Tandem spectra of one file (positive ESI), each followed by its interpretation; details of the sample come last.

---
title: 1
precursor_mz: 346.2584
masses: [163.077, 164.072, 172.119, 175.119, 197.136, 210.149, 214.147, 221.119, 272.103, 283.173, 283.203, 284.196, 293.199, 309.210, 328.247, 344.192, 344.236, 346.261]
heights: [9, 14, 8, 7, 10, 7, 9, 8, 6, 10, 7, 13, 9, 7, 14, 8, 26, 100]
Best ion formula, uncertain: C18H36NO5+. This spectrum alone may not be enough to confirm it. tR 3.7 min.

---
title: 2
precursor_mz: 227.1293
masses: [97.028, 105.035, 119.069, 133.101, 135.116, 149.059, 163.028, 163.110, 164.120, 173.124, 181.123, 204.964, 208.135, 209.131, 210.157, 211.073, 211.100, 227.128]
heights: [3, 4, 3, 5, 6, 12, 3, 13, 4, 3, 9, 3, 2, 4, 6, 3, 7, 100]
Composition C12H19O4+; not identified further. This scan alone may not settle the call. tR 3.7 min.

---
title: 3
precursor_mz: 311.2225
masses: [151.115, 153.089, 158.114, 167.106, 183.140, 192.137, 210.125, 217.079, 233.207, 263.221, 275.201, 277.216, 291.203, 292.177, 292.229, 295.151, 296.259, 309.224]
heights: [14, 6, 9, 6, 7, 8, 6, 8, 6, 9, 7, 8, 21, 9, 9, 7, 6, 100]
Best ion formula, uncertain: C18H31O4+. This scan alone may not settle the call. Some main peaks are unassigned, so the spectrum may be mixed. tR 3.7 min.

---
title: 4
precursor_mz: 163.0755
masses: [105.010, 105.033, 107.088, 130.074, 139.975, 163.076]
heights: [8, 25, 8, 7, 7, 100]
Ion C10H11O2+, likely [M+H]+ of C10H10O2; structure open. tR 3.7 min.

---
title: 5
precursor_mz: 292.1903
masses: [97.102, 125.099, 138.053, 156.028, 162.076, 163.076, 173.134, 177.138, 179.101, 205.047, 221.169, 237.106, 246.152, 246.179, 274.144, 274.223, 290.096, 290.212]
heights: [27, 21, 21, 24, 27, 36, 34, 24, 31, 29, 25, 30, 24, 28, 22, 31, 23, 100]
Best ion formula, uncertain: C17H26NO3+. Some main peaks are unassigned, so the spectrum may be mixed. tR 3.7 min.

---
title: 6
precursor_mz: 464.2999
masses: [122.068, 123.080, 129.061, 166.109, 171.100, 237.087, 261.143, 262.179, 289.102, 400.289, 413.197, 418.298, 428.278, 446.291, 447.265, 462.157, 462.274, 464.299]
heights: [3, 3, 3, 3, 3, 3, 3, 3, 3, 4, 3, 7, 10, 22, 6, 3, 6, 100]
Best ion formula, uncertain: C26H42NO6+. tR 3.8 min.
Peak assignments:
- 123.080 C8H11O+
- 166.109 C6H16NO4+
- 171.100 C9H15O3+
- 262.179 C16H24NO2+
- 400.289 C25H38NO3+ loss of CH2O2 + H2O
- 418.298 C25H40NO4+ loss of CH2O2
- 428.278 C26H38NO4+ loss of 2 H2O
- 446.291 C26H40NO5+ loss of H2O
- 464.299 C26H42NO6+ precursor
Ranked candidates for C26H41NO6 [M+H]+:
- 7-oxo-glycodeoxycholate, CC(CCC(=O)NCC(=O)O)C1CCC2C3C(=O)CC4CC(O)CCC4(C)C3CC(O)C12C, p=0.18
- not listed, p=0.82

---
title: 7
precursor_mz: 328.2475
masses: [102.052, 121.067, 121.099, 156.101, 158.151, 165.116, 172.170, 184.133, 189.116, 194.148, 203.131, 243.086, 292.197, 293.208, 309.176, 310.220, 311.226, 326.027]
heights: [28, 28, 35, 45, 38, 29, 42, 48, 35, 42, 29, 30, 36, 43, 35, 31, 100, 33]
Best ion formula, uncertain: C18H34NO4+. This scan alone may not settle the call. tR 3.8 min.

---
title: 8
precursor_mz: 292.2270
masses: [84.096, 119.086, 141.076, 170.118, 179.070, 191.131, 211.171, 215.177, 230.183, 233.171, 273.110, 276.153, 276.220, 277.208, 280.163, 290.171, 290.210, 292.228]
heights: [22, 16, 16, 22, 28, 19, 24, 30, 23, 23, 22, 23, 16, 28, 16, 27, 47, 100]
Best ion formula, uncertain: C18H30NO2+. tR 3.8 min.

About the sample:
Sample origin: Homo sapiens
Acquired on: maXis
Study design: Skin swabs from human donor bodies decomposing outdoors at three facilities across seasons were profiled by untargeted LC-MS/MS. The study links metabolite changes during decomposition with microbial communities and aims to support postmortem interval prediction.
Run details: treatment: decomposition of donor body outdoors; extract: 80% methanol; material: skin swab; clinical group: deceased; method: reverse phase C18, positive ESI, maXis II
Project: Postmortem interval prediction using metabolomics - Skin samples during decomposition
